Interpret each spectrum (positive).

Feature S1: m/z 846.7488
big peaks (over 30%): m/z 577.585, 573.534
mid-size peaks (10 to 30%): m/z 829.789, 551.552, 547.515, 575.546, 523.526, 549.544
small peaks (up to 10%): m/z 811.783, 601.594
Ion C53H100NO6+, likely [M+NH4]+ of C53H96O6; structure open. A better scan would help confirm this. Confidence 0.83. Retention time: 67.2 min.
Peak formulas, by exact mass: m/z 551.552 C40H71+ | m/z 577.585 C39H77O2+

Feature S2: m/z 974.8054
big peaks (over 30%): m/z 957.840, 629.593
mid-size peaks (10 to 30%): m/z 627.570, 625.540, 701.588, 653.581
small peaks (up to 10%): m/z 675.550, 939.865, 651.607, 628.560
Best ion formula, uncertain: C63H108NO6+. A better scan would help confirm this. Retention time: 66.9 min.

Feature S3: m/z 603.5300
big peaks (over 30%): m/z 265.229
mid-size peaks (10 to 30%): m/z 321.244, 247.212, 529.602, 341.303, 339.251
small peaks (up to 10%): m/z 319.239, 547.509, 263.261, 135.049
Best ion formula, uncertain: C39H71O4+. Retention time: 67.0 min.

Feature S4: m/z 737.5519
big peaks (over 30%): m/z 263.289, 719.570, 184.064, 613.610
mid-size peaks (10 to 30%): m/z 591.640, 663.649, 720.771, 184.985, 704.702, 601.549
Best ion formula, uncertain: C42H78N2O6P+. A better scan would help confirm this. Much of the strong signal is not assigned to this ion. Retention time: 67.0 min.

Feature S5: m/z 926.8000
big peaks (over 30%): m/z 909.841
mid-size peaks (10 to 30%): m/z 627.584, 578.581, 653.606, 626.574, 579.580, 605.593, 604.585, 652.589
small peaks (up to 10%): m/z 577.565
Best ion formula, uncertain: C59H106NO6+. The selected precursor is its M+2 isotope peak. Retention time: 67.2 min.

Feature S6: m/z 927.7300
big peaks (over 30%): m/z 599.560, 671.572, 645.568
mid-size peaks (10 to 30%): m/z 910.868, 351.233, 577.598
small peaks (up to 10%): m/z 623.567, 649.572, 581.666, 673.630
Ion formula C59H100NaO6+; adduct and structure open. A better scan would help confirm this. Retention time: 66.9 min.

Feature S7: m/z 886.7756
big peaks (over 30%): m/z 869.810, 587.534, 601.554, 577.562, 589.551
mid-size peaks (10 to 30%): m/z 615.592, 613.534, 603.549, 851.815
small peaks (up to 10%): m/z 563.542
Best ion formula, uncertain: C56H104NO6+. Retention time: 67.1 min.

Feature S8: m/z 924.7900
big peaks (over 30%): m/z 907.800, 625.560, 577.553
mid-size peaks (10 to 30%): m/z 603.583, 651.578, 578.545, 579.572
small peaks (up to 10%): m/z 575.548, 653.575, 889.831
Best ion formula, uncertain: C59H106NO6+. Retention time: 67.2 min.

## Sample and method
Sample origin: Homo sapiens
Instrument: LTQ Orbitrap Velos
Preparation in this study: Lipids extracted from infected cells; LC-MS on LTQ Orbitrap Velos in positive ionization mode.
Treatment: icSARS-CoV infection
Strain: 2B4
Time: 24 h post-infection
Method: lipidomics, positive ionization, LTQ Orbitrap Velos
Dose: MOI 5
Material: cells
Title: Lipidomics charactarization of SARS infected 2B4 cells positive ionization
